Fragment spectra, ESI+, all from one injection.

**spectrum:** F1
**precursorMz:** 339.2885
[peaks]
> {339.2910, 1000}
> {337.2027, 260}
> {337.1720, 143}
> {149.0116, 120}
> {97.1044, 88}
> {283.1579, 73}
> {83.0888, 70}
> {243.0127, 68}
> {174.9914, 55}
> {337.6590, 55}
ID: Ion formula C21H39O3+; adduct and structure open. A better scan would help confirm this. RT 429 s.

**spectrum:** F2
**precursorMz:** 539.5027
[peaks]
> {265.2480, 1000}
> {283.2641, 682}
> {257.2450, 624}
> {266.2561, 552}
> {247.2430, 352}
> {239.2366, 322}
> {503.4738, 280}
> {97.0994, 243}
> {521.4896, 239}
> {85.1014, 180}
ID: Ion formula C34H67O4+; adduct and structure open. A better scan would help confirm this. RT 476 s.

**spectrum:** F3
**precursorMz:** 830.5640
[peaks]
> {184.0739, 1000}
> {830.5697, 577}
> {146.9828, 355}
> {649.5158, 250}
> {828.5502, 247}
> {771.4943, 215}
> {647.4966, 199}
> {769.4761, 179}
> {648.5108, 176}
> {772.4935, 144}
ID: Ion formula probably C46H82NNaO8P+. RT 483 s.
Assigned peaks: 146.9828 C2H5NaO4P+; 771.4943 C43H73NaO8P+ (C3H9N lost); 772.4935 C42H72NNaO8P+ (C4H10 lost); 830.5697 C46H82NNaO8P+ precursor

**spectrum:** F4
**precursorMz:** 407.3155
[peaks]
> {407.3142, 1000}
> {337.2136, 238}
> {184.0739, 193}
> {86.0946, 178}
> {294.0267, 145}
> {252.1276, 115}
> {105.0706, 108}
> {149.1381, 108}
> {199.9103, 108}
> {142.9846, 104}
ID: By mass alone: 105.0706 C8H9+. RT 510 s.

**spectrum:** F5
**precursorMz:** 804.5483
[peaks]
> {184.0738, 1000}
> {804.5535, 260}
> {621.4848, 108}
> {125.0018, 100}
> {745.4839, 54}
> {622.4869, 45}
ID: Probably PC 38:7, C46H78NO8P, as [M+H]+. A better scan would help confirm this. RT 531 s.
Assigned peaks: 184.0738 C5H15NO4P+; 621.4848 C34H70O7P+; 745.4839 C43H70O8P+ (C3H9N lost); 804.5535 C46H79NO8P+ precursor

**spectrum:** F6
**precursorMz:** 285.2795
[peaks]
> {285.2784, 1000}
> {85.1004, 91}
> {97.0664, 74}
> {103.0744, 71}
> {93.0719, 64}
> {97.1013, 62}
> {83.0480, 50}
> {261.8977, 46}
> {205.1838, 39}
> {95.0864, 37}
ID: Ion formula probably C18H37O2+. RT 537 s.

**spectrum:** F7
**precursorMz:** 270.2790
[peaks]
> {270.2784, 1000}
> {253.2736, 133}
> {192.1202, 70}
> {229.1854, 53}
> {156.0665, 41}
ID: Ion formula probably C17H36NO+. RT 542 s.

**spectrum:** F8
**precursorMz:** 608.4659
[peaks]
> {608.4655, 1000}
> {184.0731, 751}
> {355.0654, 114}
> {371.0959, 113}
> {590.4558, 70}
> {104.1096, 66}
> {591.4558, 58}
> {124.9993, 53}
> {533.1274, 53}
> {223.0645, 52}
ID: Probably LPC 24:0, C32H66NO7P, as [M+H]+. RT 555 s.
Assigned peaks: 124.9993 C2H6O4P+; 184.0731 C5H15NO4P+; 590.4558 C32H65NO6P+ (H2O lost); 608.4655 C32H67NO7P+ precursor

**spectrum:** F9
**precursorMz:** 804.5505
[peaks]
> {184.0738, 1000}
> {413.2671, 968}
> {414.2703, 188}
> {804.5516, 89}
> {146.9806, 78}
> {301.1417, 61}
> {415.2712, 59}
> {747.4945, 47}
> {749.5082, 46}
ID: Probably PC 38:7, C46H78NO8P, as [M+H]+. A better scan would help confirm this. RT 571 s.
Assigned peaks: 184.0738 C5H15NO4P+; 301.1417 C11H26O7P+; 747.4945 C43H72O8P+ (C3H7N lost); 749.5082 C43H74O8P+ (C3H5N lost); 804.5516 C46H79NO8P+ precursor

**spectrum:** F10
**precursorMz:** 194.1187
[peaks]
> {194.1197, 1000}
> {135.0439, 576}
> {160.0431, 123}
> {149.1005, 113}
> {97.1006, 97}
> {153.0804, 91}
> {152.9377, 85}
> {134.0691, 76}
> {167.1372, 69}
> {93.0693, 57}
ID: By mass alone: 97.1006 C7H13+, 93.0693 C7H9+. RT 611 s.

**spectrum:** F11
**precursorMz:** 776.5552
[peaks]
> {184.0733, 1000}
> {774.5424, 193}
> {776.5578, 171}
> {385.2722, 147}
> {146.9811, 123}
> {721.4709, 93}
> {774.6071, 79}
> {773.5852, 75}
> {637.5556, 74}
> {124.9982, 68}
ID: Likely formula C45H78NO7P ([M+H]+, ion C45H79NO7P+). A better scan would help confirm this. RT 613 s.
Assigned peaks: 184.0733 C5H15NO4P+; 637.5556 C43H73O3+; 776.5578 C45H79NO7P+ precursor

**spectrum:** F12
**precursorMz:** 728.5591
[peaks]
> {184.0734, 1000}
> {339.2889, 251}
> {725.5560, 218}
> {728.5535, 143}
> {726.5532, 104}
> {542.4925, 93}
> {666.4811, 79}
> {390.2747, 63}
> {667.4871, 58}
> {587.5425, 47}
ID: Likely formula C41H78NO7P ([M+H]+, ion C41H79NO7P+). RT 664 s.
Assigned peaks: 184.0734 C5H15NO4P+; 339.2889 C21H39O3+; 542.4925 C36H64NO2+; 587.5425 C39H71O3+; 728.5535 C41H79NO7P+ precursor

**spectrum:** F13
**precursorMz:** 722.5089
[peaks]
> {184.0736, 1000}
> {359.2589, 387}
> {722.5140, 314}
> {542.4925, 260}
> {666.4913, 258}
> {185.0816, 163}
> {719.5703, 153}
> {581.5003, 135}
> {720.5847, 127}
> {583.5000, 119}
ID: Ion formula probably C41H73NO7P+. RT 691 s.
Assigned peaks: 184.0736 C5H15NO4P+; 185.0816 C9H13O4+; 359.2589 C23H35O3+; 542.4925 C36H64NO2+; 722.5140 C41H73NO7P+ precursor

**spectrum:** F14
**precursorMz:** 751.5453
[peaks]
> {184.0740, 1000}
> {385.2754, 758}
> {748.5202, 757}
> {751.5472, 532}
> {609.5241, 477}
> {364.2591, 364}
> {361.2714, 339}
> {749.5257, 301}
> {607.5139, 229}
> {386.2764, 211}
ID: Ion formula probably C43H77NO7P+. The selected precursor is its M+1 isotope peak. RT 721 s.

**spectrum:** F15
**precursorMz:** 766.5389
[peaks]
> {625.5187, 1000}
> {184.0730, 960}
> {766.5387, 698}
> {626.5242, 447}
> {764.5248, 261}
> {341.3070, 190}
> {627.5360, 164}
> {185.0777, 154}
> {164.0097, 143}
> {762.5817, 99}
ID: Ion formula C43H77NO8P+; adduct and structure open. RT 725 s.
Assigned peaks: 184.0730 C5H15NO4P+; 341.3070 C21H41O3+; 627.5360 C41H71O4+; 766.5387 C43H77NO8P+ precursor

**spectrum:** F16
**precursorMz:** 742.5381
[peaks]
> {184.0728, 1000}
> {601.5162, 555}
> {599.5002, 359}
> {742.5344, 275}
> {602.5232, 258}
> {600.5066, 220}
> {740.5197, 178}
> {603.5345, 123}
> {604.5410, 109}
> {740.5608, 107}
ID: Ion formula probably C41H77NO8P+. A better scan would help confirm this. RT 738 s.

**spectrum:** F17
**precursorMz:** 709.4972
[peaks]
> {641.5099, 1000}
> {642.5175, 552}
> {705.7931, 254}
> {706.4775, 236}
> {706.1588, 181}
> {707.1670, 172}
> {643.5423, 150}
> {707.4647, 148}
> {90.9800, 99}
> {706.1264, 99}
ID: Not annotated. RT 816 s.

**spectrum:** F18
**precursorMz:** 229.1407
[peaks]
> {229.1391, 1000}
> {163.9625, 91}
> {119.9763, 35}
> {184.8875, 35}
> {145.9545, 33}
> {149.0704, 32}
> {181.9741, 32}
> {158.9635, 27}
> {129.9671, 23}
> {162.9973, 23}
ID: Not annotated. RT 827 s.

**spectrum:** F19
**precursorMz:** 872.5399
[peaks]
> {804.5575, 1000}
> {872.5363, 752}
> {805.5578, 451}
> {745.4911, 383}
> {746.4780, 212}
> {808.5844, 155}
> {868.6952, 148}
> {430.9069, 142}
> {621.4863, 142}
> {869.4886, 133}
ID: No confident match or formula. RT 882 s.

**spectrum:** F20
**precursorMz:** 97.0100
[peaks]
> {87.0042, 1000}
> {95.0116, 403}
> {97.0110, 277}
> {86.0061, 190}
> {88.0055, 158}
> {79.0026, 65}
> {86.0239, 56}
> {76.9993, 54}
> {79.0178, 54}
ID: Unknown. RT 889 s.

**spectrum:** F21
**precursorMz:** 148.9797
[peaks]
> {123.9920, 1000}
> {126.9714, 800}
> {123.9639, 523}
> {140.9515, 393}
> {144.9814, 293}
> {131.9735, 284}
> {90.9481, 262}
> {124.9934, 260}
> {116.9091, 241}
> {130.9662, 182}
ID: Likely inorganic or metal-containing ion. RT 899 s.

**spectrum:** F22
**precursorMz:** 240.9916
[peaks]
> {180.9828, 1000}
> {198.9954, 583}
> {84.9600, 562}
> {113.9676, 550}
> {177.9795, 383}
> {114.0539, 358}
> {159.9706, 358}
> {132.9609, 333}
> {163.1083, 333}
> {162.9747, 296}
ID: Likely inorganic or metal-containing ion. RT 899 s.

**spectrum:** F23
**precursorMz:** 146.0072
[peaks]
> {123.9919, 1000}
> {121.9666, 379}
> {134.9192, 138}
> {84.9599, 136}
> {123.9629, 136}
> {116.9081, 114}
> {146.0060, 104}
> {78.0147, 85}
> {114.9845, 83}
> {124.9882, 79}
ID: Likely inorganic or metal-containing ion. RT 902 s.

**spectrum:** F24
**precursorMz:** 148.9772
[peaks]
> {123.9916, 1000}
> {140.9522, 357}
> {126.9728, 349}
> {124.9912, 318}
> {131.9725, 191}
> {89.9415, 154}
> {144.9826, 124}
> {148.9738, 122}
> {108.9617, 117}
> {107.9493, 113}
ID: Likely inorganic or metal-containing ion. RT 902 s.

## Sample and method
Organism or sample type: Mus musculus
MS platform: maXis
Health: autism spectrum disorder model
Title: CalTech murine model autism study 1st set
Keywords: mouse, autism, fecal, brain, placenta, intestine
